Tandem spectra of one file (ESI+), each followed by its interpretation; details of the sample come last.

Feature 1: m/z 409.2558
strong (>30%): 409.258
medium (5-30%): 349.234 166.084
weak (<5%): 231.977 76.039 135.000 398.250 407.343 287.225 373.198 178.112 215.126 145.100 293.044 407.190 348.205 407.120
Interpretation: Ion formula probably C21H38NaO6+. A better scan would help confirm this. Retention time: 6.7 min.

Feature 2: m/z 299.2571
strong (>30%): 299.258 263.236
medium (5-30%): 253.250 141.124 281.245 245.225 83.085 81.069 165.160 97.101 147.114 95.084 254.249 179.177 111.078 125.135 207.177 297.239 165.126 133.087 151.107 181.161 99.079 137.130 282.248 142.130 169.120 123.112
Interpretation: The ion is C18H35O3+. A better scan would help confirm this. Retention time: 6.7 min.

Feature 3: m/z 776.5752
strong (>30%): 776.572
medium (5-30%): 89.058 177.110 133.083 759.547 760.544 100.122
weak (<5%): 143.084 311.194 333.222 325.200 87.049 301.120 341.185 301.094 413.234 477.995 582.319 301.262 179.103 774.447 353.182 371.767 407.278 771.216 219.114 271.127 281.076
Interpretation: The ion is C38H82NO14+. A better scan would help confirm this. Retention time: 6.6 min.

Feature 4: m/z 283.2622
strong (>30%): 265.251 [C18H33O+ (loss of H2O)] 247.241 [C18H31+ (loss of 2 H2O)] 135.115 149.131 97.099 266.255 139.110 167.142 [C11H19O+ (loss of C7H16O)]
medium (5-30%): 85.100 [C6H13+ (loss of C12H22O2)] 83.084 163.146 153.126 [C10H17O+ (loss of C8H18O)] 283.261 [precursor] 177.163 181.157 143.106 [C8H15O2+ (loss of C10H20)] 195.172 125.094 121.100 [C9H13+ (loss of C9H22O2)] 97.063 157.121 [C9H17O2+ (loss of C9H18)] 111.078 191.178 209.191 [C14H25O+ (loss of C4H10O)] 115.075 [C6H11O2+ (loss of C12H24)] 129.092 [C7H13O2+ (loss of C11H22)] 109.099 95.085 [C7H11+ (loss of C11H24O2)]
Interpretation: The ion is C18H35O2+. A better scan would help confirm this. (p = 0.98). Retention time: 6.5 min.

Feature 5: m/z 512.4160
strong (>30%): 495.386 [C26H55O8+ (loss of NH3)] 512.416 [precursor] 89.059 [C4H9O2+]
medium (5-30%): 133.084 496.395 327.199 [C14H31O8+ (loss of C12H27N)] 177.110 497.391 85.100 [C6H13+] 134.088 508.036 451.366 221.135 178.949 195.124 301.281 262.896 328.227 510.274 117.087 509.393
weak (<5%): 273.232 111.113 179.114 257.247 [C16H33O2+] 350.233
Interpretation: C26H58NO8+; most likely C26H54O8 as [M+NH4]+. No structure assigned. A better scan would help confirm this. (p = 0.70). Retention time: 6.6 min.
Candidates for C26H54O8 [M+NH4]+, with the chance of each: Dodecylheptaglycol, CCCCCCCCCCCCOCCOCCOCCOCCOCCOCCOCCO: 0.24; something else: 0.76

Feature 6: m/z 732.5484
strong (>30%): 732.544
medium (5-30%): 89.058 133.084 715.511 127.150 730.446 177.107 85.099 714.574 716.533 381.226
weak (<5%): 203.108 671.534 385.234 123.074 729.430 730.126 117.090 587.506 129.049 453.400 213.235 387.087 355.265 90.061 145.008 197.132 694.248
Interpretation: Ion formula probably C36H78NO13+. A better scan would help confirm this. Retention time: 6.6 min.

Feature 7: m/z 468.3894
strong (>30%): 451.362 [C24H51O7+ (loss of NH3)] 89.057
medium (5-30%): 468.393 [precursor] 133.084 283.176 [C12H27O7+ (loss of C12H27N)] 452.366 407.248 321.242 177.108 453.352 301.271 134.095 222.143 228.180
weak (<5%): 393.349 128.149 285.940 450.181 103.074 144.076 407.341
Interpretation: C24H54NO7+; most likely C24H50O7 as [M+NH4]+. No structure assigned. A better scan would help confirm this. (p = 0.70). Retention time: 6.7 min.
Candidates for C24H50O7 [M+NH4]+, with the chance of each: Hexaethylene glycol monododecyl ether, CCCCCCCCCCCCOCCOCCOCCOCCOCCOCCO: 0.27; something else: 0.73

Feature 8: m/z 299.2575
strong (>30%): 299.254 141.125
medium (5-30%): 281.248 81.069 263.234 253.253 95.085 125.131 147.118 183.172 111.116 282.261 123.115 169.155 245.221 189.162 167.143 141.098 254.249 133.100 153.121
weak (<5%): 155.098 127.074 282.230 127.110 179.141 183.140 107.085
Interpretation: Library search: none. Formula: undetermined. Mass differences fit NH3 to 282.230. Small ions: 111.116 C8H15+, 95.085 C7H11+, 81.069 C6H9+. Retention time: 6.7 min.

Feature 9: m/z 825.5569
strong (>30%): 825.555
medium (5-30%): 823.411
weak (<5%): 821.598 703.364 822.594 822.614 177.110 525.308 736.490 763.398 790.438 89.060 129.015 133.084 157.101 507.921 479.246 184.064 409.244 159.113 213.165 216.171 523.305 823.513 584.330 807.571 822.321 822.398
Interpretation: Ion formula probably C40H82NaO15+. This ion alone may not settle the call. Retention time: 6.5 min.

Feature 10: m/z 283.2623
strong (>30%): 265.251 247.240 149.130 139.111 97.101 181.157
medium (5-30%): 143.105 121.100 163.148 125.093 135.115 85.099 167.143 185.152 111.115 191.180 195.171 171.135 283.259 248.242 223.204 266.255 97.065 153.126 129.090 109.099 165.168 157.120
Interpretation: The ion is C18H35O2+. A better scan would help confirm this. Retention time: 6.5 min.

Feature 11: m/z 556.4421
strong (>30%): 556.440 [precursor] 539.417 [C28H59O9+ (loss of NH3)]
medium (5-30%): 133.084 540.414 89.059 [C4H9O2+] 177.114 [C11H15NO+•] 371.232 99.121 97.099 169.193 213.220 [C14H29O+] 554.330 91.072 553.305
weak (<5%): 131.066 85.101 [C6H13+] 554.865 541.359 195.119 543.364 164.930 309.187 407.322 541.460 234.124 290.025 165.065 90.059
Interpretation: C28H62NO9+; most likely C28H58O9 as [M+NH4]+. No structure assigned. A better scan would help confirm this. (p = 0.91). Retention time: 6.6 min.
Candidates for C28H58O9 [M+NH4]+, with the chance of each: Octaethylene glycol monododecyl ether, CCCCCCCCCCCCOCCOCCOCCOCCOCCOCCOCCOCCO: 0.42; CCCCCCOCCOCCOCCOCCOCCOCCOCCOCCOCCCCCC: 0.03; something else: 0.55

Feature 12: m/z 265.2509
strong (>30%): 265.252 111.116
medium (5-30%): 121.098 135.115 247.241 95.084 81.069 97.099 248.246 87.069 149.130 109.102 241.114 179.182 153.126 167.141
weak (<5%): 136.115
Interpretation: The ion is C18H33O+. A better scan would help confirm this. Retention time: 6.5 min.

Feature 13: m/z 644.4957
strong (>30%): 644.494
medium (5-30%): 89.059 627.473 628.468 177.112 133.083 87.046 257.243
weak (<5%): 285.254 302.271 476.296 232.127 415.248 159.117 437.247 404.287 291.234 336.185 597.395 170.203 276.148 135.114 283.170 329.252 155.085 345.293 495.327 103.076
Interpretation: Ion formula probably C32H70NO11+. A better scan would help confirm this. Retention time: 6.6 min.

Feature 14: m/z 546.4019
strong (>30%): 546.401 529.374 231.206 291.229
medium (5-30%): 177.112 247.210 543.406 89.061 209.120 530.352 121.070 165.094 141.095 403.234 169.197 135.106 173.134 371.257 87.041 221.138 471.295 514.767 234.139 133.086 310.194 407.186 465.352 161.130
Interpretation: The ion is C29H56NO8+. A better scan would help confirm this. Retention time: 6.5 min.

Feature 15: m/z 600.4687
strong (>30%): 600.468 [precursor] 583.443 [C30H63O10+ (loss of NH3)]
medium (5-30%): 89.057 133.085 [C6H13O3+] 177.110 584.452 134.088
weak (<5%): 257.245 [C16H33O2+] 169.195 [C12H25+] 415.260 161.117 [C8H17O3+] 99.117 [C7H15+] 484.834 213.215 259.186 209.110 275.073 117.093 135.099 222.145 309.197 371.225 [C16H35O9+] 494.943 86.103 97.100 [C7H13+] 201.941 563.169 147.066
Interpretation: Tentatively Polidocanol, CCCCCCCCCCCCOCCOCCOCCOCCOCCOCCOCCOCCOCCO or a related isomer (C30H62O10, [M+NH4]+). A better scan would help confirm this. (p = 0.58). Retention time: 6.6 min.
Candidates for C30H62O10 [M+NH4]+, with the chance of each: Polidocanol, CCCCCCCCCCCCOCCOCCOCCOCCOCCOCCOCCOCCOCCO: 0.58; something else: 0.42

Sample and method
Organism or sample type: Homo sapiens
Acquired on: maXis
Study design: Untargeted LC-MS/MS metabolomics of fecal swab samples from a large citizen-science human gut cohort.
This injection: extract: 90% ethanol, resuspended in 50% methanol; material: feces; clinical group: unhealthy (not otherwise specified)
Title: AmericanGut3K dataset
Keywords: Fecal
Accession: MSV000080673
